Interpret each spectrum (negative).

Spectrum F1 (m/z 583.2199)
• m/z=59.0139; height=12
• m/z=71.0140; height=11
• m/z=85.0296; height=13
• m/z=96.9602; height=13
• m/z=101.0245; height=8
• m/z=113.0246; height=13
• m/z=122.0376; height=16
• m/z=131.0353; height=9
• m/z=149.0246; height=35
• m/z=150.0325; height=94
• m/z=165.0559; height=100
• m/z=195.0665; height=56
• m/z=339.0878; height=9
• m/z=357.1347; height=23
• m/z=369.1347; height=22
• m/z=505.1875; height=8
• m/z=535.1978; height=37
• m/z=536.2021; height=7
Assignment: [M-H]- of C31H36O11; a weak lead is buddlenol B, COc1cc(C(O)C(CO)Oc2c(OC)cc(C3Oc4c(OC)cc(C=CCO)cc4C3CO)cc2OC)ccc1O or something close to it. CE 27.5.
Chance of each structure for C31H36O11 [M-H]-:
  buddlenol B, COc1cc(C(O)C(CO)Oc2c(OC)cc(C3Oc4c(OC)cc(C=CCO)cc4C3CO)cc2OC)ccc1O (0.35)
  Ficusesquilignan A, COc1cc(C(O)C(CO)Oc2ccc(C3OCC4C(c5cc(OC)c(O)c(OC)c5)OCC34)cc2OC)ccc1O (0.03)
  none of these (0.62)
Peak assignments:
  535.1978 C30H31O9- (CH4O2 lost)
  505.1875 C29H29O8- (C2H6O3 lost)
  369.1347 C21H21O6-
  357.1347 C20H21O6-
  339.0878 C19H15O6-
  195.0665 C10H11O4-
  165.0559 C9H9O3-
  150.0325 C8H6O3-•
  149.0246 C8H5O3-
  131.0353 C5H7O4-
  122.0376 C7H6O2-•
  113.0246 C5H5O3-
  101.0245 C4H5O3-
  85.0296 C4H5O2-
  71.0140 C3H3O2-
  59.0139 C2H3O2-

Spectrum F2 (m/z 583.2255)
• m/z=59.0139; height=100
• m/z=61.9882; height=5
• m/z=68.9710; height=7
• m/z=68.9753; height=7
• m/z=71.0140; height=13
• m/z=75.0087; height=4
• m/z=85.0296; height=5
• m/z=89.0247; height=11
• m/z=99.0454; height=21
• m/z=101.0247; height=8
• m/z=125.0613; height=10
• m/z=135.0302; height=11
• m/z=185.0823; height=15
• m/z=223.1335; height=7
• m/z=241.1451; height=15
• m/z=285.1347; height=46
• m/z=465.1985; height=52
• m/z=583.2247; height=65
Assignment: Best ion formula, uncertain: C24H39O16-. CE 27.5.
Peak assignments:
  583.2247 C24H39O16- (precursor)
  465.1985 C20H33O12- (C4H6O4 lost)
  285.1347 C14H21O6-
  241.1451 C13H21O4-
  185.0823 C9H13O4-
  135.0302 C4H7O5-
  125.0613 C7H9O2-
  101.0247 C4H5O3-
  99.0454 C5H7O2-
  89.0247 C3H5O3-
  85.0296 C4H5O2-
  75.0087 C2H3O3-
  71.0140 C3H3O2-
  59.0139 C2H3O2-

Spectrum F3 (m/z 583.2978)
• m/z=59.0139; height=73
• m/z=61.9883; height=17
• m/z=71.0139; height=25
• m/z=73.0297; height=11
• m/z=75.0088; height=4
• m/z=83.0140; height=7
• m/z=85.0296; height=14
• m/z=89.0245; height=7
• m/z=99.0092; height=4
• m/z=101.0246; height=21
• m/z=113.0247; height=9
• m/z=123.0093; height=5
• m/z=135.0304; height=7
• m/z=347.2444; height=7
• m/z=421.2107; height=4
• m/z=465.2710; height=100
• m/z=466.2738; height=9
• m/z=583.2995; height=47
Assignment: Best ion formula, uncertain: C26H47O14-. CE 27.5.
Peak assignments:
  583.2995 C26H47O14- (precursor)
  465.2710 C22H41O10- (C4H6O4 lost)
  347.2444 C18H35O6-
  135.0304 C4H7O5-
  113.0247 C5H5O3-
  101.0246 C4H5O3-
  89.0245 C3H5O3-
  85.0296 C4H5O2-
  83.0140 C4H3O2-
  73.0297 C3H5O2-
  71.0139 C3H3O2-
  59.0139 C2H3O2-

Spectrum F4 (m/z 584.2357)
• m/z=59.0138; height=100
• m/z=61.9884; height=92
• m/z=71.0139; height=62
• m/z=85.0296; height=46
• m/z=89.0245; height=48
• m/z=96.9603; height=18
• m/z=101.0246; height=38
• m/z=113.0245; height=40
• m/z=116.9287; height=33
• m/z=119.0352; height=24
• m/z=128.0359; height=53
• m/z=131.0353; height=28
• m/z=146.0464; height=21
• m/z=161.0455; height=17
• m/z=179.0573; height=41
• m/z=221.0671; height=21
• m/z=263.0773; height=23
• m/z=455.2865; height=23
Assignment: Best ion formula, uncertain: C27H38NO13-. CE 27.5.
Peak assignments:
  263.0773 C10H15O8-
  221.0671 C8H13O7-
  179.0573 C6H11O6-
  161.0455 C6H9O5-
  146.0464 C5H8NO4-
  131.0353 C5H7O4-
  128.0359 C5H6NO3-
  119.0352 C4H7O4-
  113.0245 C5H5O3-
  101.0246 C4H5O3-
  89.0245 C3H5O3-
  85.0296 C4H5O2-
  71.0139 C3H3O2-
  59.0138 C2H3O2-

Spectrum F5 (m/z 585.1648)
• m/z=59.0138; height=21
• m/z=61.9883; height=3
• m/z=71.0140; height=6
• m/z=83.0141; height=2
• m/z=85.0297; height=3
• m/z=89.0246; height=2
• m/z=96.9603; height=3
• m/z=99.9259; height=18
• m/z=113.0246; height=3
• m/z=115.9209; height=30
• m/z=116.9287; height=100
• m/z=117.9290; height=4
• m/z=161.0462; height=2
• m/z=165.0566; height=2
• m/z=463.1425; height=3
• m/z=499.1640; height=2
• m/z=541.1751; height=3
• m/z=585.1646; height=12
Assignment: By mass alone: 71.0140 C3H3O2-, 59.0138 C2H3O2-. No confident formula. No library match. CE 27.5.

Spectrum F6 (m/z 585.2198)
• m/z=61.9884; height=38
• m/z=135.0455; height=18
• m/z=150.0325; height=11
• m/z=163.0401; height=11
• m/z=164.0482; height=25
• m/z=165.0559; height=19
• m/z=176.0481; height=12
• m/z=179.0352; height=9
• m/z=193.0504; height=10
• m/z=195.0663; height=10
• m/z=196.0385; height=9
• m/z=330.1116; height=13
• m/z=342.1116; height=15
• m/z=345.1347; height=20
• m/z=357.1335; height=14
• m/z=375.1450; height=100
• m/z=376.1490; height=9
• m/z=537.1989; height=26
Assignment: Best ion formula, uncertain: C27H37O14-. CE 27.5.
Peak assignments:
  537.1989 C26H33O12- (CH4O2 lost)
  375.1450 C20H23O7-
  345.1347 C19H21O6-
  342.1116 C19H18O6-•
  330.1116 C18H18O6-•
  195.0663 C10H11O4-
  193.0504 C10H9O4-
  179.0352 C9H7O4-
  176.0481 C10H8O3-•
  165.0559 C9H9O3-
  164.0482 C9H8O3-•
  163.0401 C9H7O3-
  150.0325 C8H6O3-•
  135.0455 C8H7O2-

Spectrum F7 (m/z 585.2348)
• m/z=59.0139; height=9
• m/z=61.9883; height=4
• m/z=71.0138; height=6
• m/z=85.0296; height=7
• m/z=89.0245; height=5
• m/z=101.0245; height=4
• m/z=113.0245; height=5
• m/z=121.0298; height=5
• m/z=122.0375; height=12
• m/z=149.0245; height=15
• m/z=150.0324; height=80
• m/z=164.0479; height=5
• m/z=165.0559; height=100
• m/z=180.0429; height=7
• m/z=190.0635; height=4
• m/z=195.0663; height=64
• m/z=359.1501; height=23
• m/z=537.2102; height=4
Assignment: [M-H]- of C31H38O11; a weak lead is COc1cc(C(O)C(CO)Oc2c(OC)cc(C3Oc4c(OC)cc(CCCO)cc4C3CO)cc2OC)ccc1O or something close to it. CE 27.5.
Chance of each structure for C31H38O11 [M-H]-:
  COc1cc(C(O)C(CO)Oc2c(OC)cc(C3Oc4c(OC)cc(CCCO)cc4C3CO)cc2OC)ccc1O (0.28)
  none of these (0.72)
Peak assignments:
  359.1501 C20H23O6-
  195.0663 C10H11O4-
  165.0559 C9H9O3-
  150.0324 C8H6O3-•
  149.0245 C8H5O3-
  122.0375 C7H6O2-•
  121.0298 C7H5O2-
  113.0245 C5H5O3-
  101.0245 C4H5O3-
  89.0245 C3H5O3-
  85.0296 C4H5O2-
  71.0138 C3H3O2-
  59.0139 C2H3O2-

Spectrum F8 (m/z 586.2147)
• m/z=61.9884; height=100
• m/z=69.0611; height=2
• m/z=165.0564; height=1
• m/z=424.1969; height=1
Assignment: Best ion formula, uncertain: C26H36NO14-. CE 27.5.

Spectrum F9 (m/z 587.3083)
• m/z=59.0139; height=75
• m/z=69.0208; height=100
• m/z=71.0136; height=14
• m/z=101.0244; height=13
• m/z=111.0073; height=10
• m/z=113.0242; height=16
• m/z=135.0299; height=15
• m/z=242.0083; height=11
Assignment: By mass alone: 113.0242 C5H5O3-, 101.0244 C4H5O3-, 71.0136 C3H3O2-, 59.0139 C2H3O2-. Often a marker: 113.0242 (hexuronic acid or hexose fragment); isomers are possible. No confident formula. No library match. CE 27.5.

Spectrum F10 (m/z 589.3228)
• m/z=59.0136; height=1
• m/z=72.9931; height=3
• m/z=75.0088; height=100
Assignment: Best ion formula, uncertain: C29H49O12-. CE 27.5.
Peak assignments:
  75.0088 C2H3O3-

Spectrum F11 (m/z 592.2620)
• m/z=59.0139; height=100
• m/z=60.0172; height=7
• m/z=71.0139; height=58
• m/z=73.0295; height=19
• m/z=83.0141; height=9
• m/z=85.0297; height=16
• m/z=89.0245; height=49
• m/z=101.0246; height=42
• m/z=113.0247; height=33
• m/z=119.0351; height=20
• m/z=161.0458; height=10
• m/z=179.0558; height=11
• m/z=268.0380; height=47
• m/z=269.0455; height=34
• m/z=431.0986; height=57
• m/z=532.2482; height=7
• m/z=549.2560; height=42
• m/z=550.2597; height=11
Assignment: Neutral losses: HNCO to 549.2560. By mass alone: 161.0458 C6H9O5-, 119.0351 C4H7O4-, 113.0247 C5H5O3-, 101.0246 C4H5O3-, 89.0245 C3H5O3-, 85.0297 C4H5O2-, 83.0141 C4H3O2-, 73.0295 C3H5O2-, 71.0139 C3H3O2-, 59.0139 C2H3O2-. Often a marker: 113.0247 (hexuronic acid or hexose fragment), 89.0245 (lactate); isomers are possible. No confident formula. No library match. CE 27.5.

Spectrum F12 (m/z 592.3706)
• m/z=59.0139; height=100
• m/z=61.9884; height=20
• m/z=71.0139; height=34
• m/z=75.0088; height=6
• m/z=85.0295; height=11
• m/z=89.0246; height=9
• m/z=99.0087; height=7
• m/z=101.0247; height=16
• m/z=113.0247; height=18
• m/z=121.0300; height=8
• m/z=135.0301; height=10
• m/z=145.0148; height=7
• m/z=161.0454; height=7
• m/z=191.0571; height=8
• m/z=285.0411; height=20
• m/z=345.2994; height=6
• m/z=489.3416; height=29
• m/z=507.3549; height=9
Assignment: Formula candidates: C29H54NO11- (89% of fragment height). Assuming C29H54NO11-: main product ions: 507.3549 C26H51O9-, 191.0571 C7H11O6-, 161.0454 C6H9O5-, 145.0148 C5H5O5-, 135.0301 C4H7O5-, 121.0300 C7H5O2-, 113.0247 C5H5O3-, 101.0247 C4H5O3-, 99.0087 C4H3O3-, 89.0246 C3H5O3-, 85.0295 C4H5O2-, 75.0088 C2H3O3-, 71.0139 C3H3O2-, 59.0139 C2H3O2-. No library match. CE 27.5.

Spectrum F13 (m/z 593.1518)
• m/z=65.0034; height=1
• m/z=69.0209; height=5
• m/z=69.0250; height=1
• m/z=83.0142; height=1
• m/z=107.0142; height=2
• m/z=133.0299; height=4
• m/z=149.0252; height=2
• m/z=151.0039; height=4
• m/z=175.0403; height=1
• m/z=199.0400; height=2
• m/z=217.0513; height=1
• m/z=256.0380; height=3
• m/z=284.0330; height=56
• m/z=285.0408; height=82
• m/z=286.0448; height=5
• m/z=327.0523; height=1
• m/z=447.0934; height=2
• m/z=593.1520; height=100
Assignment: [M-H]- of C27H30O15; a weak lead is Veronicastroside, CC1OC(OC2C(Oc3cc(O)c4c(=O)cc(-c5ccc(O)c(O)c5)oc4c3)OC(CO)C(O)C2O)C(O)C(O)C1O or something close to it. Class: Flavonoids. CE 27.5.
Chance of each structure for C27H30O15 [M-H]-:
  Veronicastroside, CC1OC(OC2C(Oc3cc(O)c4c(=O)cc(-c5ccc(O)c(O)c5)oc4c3)OC(CO)C(O)C2O)C(O)C(O)C1O (0.58)
  none of these (0.42)
Peak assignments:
  593.1520 C27H29O15- (precursor)
  285.0408 C15H9O6-
  284.0330 C15H8O6-•
  133.0299 C8H5O2-

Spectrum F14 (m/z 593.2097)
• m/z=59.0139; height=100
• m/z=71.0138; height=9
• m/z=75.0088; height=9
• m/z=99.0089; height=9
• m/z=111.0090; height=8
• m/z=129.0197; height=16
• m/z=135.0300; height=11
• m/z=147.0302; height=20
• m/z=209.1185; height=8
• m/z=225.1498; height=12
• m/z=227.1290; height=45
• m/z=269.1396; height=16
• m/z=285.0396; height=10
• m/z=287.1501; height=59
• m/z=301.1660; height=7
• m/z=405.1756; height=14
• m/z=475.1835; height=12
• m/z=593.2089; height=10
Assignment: Ion C25H37O16-, likely [M-H]- of C25H38O16; structure open. CE 27.5.
Peak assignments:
  593.2089 C25H37O16- (precursor)
  475.1835 C21H31O12- (C4H6O4 lost)
  301.1660 C15H25O6-
  287.1501 C14H23O6-
  269.1396 C14H21O5-
  227.1290 C12H19O4-
  225.1498 C13H21O3-
  209.1185 C12H17O3-
  147.0302 C5H7O5-
  135.0300 C4H7O5-
  129.0197 C5H5O4-
  111.0090 C5H3O3-
  99.0089 C4H3O3-
  75.0088 C2H3O3-
  71.0138 C3H3O2-
  59.0139 C2H3O2-

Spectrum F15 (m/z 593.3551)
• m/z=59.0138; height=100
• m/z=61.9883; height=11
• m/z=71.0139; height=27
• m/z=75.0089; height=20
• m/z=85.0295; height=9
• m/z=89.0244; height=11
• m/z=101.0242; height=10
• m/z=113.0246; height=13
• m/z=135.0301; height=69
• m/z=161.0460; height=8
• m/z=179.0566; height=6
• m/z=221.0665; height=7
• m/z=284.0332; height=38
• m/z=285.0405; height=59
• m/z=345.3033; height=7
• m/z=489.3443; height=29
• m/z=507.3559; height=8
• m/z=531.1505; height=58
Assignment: By mass alone: 161.0460 C6H9O5-, 113.0246 C5H5O3-, 101.0242 C4H5O3-, 89.0244 C3H5O3-, 85.0295 C4H5O2-, 75.0089 C2H3O3-, 71.0139 C3H3O2-, 59.0138 C2H3O2-. Formula candidates: C30H49N4O8- (91% of fragment height). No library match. CE 27.5.

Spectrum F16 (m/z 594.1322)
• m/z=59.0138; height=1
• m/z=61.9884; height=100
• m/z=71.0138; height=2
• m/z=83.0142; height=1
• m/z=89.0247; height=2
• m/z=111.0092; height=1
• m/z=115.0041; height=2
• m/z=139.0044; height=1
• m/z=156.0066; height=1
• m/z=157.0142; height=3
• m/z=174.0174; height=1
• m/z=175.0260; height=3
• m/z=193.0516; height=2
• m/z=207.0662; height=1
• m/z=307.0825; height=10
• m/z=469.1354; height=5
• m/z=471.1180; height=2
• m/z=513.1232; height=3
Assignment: No confident formula. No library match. CE 27.5.

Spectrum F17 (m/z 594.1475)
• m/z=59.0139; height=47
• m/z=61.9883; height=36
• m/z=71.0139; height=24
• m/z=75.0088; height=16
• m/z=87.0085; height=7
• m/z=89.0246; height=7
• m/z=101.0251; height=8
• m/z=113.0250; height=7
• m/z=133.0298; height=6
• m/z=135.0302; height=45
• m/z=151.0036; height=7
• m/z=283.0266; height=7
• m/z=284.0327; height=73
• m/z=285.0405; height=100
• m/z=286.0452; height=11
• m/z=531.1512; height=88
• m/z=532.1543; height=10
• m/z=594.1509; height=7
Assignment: By mass alone: 113.0250 C5H5O3-, 101.0251 C4H5O3-, 89.0246 C3H5O3-, 87.0085 C3H3O3-, 75.0088 C2H3O3-, 71.0139 C3H3O2-, 59.0139 C2H3O2-. No confident formula. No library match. CE 27.5.

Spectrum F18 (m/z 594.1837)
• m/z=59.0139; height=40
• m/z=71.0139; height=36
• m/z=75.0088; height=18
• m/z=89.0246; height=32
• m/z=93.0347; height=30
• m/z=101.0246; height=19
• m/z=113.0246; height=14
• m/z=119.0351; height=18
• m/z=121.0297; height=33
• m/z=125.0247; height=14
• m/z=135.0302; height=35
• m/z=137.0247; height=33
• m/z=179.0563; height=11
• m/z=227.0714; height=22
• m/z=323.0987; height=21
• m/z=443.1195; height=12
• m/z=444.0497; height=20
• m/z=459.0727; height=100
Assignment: By mass alone: 125.0247 C6H5O3-, 119.0351 C4H7O4-, 113.0246 C5H5O3-, 101.0246 C4H5O3-, 93.0347 C6H5O-, 89.0246 C3H5O3-, 75.0088 C2H3O3-, 71.0139 C3H3O2-, 59.0139 C2H3O2-. Often a marker: 93.0347 (phenolate), 89.0246 (lactate); isomers are possible. No confident formula. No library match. CE 27.5.

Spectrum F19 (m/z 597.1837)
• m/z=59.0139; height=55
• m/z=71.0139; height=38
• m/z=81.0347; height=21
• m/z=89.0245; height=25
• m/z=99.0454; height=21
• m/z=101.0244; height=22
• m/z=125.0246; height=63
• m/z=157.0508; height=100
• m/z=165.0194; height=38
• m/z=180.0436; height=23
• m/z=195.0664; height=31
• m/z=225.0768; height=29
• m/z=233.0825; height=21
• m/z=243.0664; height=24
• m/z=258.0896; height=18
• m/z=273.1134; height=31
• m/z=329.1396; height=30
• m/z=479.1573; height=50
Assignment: Best ion formula, uncertain: C27H33O15-. CE 27.5.
Peak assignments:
  479.1573 C23H27O11- (C4H6O4 lost)
  329.1396 C19H21O5-
  273.1134 C16H17O4-
  258.0896 C15H14O4-•
  243.0664 C14H11O4-
  233.0825 C13H13O4-
  225.0768 C11H13O5-
  195.0664 C10H11O4-
  180.0436 C9H8O4-•
  165.0194 C8H5O4-
  157.0508 C7H9O4-
  125.0246 C6H5O3-
  101.0244 C4H5O3-
  99.0454 C5H7O2-
  89.0245 C3H5O3-
  81.0347 C5H5O-
  71.0139 C3H3O2-
  59.0139 C2H3O2-

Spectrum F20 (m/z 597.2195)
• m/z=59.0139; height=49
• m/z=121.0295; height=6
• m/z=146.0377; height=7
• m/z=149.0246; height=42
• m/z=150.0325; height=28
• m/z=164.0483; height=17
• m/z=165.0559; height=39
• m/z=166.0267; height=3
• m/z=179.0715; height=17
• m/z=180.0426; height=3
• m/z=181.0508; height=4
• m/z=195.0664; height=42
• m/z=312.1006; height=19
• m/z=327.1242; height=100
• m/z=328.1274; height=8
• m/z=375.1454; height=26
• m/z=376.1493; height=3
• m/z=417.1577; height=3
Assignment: [M+CH3COO]- of C26H34O12; a weak lead is Citrusin A, COc1cc(C=CCO)ccc1OC(CO)C(O)c1ccc(OC2OC(CO)C(O)C(O)C2O)c(OC)c1 or something close to it. Class: Lignan glycosides. CE 27.5.
Chance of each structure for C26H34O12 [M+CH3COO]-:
  Citrusin A, COc1cc(C=CCO)ccc1OC(CO)C(O)c1ccc(OC2OC(CO)C(O)C(O)C2O)c(OC)c1 (0.53)
  COc1ccc(C=CCO)cc1OC(CO)C(O)c1ccc(OC2OC(CO)C(O)C(O)C2O)c(OC)c1 (0.08)
  COc1cc(C(O)C(CO)Oc2ccc(C=CCOC3OC(CO)C(O)C(O)C3O)cc2OC)ccc1O (0.03)
  none of these (0.36)
Peak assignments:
  375.1454 C20H23O7-
  327.1242 C19H19O5-
  312.1006 C18H16O5-•
  195.0664 C10H11O4-
  181.0508 C9H9O4-
  179.0715 C10H11O3-
  165.0559 C9H9O3-
  164.0483 C9H8O3-•
  150.0325 C8H6O3-•
  149.0246 C8H5O3-
  121.0295 C7H5O2-
  59.0139 C2H3O2-

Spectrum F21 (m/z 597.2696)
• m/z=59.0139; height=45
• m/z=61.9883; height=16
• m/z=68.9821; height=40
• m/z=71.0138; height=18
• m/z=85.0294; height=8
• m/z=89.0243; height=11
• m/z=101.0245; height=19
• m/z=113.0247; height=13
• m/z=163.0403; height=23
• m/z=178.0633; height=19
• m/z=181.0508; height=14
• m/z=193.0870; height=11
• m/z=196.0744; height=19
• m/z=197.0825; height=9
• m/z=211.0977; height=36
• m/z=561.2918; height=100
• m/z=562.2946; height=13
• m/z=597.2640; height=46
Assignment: By mass alone: 113.0247 C5H5O3-, 101.0245 C4H5O3-, 89.0243 C3H5O3-, 85.0294 C4H5O2-, 71.0138 C3H3O2-, 59.0139 C2H3O2-. No confident formula. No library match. CE 27.5.

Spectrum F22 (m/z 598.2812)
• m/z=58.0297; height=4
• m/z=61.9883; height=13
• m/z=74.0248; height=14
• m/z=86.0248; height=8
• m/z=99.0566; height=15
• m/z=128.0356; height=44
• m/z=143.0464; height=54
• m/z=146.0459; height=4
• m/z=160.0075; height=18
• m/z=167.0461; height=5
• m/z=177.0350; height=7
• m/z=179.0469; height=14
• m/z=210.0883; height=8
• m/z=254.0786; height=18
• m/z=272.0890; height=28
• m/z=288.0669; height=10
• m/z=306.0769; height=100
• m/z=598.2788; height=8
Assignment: Best ion formula, uncertain: C28H44N3O9S-. Class: Carboxylic acids and derivatives. CE 27.5.
Peak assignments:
  598.2788 C28H44N3O9S- (precursor)
  306.0769 C10H16N3O6S-
  272.0890 C10H14N3O6-
  254.0786 C10H12N3O5-
  210.0883 C9H12N3O3-
  179.0469 C8H7N2O3-
  167.0461 C7H7N2O3-
  160.0075 C5H6NO3S-
  146.0459 C5H8NO4-
  143.0464 C5H7N2O3-
  128.0356 C5H6NO3-
  99.0566 C4H7N2O-
  86.0248 C3H4NO2-
  74.0248 C2H4NO2-
  58.0297 C2H4NO-

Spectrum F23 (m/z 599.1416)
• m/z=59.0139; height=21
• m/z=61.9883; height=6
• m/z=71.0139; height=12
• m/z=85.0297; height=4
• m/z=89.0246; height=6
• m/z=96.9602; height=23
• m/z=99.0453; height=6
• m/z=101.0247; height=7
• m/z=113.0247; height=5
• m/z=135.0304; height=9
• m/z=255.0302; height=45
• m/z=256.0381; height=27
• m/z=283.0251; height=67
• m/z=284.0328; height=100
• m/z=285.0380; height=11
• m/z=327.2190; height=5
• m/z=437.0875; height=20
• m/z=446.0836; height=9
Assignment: Ion C29H27O14-, likely [M-H]- of C29H28O14; structure open. CE 27.5.
Peak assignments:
  437.0875 C23H17O9- (C6H10O5 lost)
  284.0328 C15H8O6-•
  256.0381 C14H8O5-•
  135.0304 C4H7O5-
  113.0247 C5H5O3-
  101.0247 C4H5O3-
  99.0453 C5H7O2-
  89.0246 C3H5O3-
  85.0297 C4H5O2-
  71.0139 C3H3O2-
  59.0139 C2H3O2-

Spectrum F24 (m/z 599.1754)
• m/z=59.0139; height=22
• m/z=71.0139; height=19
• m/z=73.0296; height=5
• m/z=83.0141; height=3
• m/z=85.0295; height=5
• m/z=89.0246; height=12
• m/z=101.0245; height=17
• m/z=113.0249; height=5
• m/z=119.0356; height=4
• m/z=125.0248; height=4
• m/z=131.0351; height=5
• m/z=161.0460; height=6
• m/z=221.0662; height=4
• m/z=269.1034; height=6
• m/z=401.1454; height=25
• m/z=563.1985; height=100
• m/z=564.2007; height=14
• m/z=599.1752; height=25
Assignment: Best ion formula, uncertain: C24H36ClO15-. CE 27.5.
Peak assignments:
  599.1752 C24H36ClO15- (precursor)
  563.1985 C24H35O15- (HCl lost)
  401.1454 C18H25O10- (C6H11ClO5 lost)
  269.1034 C13H17O6-
  161.0460 C6H9O5-
  131.0351 C5H7O4-
  113.0249 C5H5O3-
  101.0245 C4H5O3-
  89.0246 C3H5O3-
  85.0295 C4H5O2-
  73.0296 C3H5O2-
  71.0139 C3H3O2-
  59.0139 C2H3O2-

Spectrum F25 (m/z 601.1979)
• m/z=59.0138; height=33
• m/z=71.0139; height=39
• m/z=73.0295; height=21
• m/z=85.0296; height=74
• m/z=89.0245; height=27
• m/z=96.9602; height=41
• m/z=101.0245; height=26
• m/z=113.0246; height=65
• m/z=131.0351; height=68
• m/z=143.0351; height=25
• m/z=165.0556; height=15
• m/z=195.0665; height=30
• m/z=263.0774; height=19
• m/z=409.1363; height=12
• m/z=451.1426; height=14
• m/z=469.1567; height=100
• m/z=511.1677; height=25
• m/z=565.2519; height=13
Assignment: Neutral losses: C5H8O4 to 469.1567. Formula candidates: C23H37O18- (87% of fragment height). Assuming C23H37O18-: peaks explained: 511.1677 C20H31O15-, 469.1567 C18H29O14-, 409.1363 C16H25O12-, 263.0774 C10H15O8-, 195.0665 C10H11O4-, 165.0556 C9H9O3-, 143.0351 C6H7O4-, 131.0351 C5H7O4-, 113.0246 C5H5O3-, 101.0245 C4H5O3-, 89.0245 C3H5O3-, 85.0296 C4H5O2-, 73.0295 C3H5O2-, 71.0139 C3H3O2-, 59.0138 C2H3O2-. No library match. CE 27.5.

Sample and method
Source given for the study: Platycodon grandiflorus
Acquired on: Q Exactive
Title: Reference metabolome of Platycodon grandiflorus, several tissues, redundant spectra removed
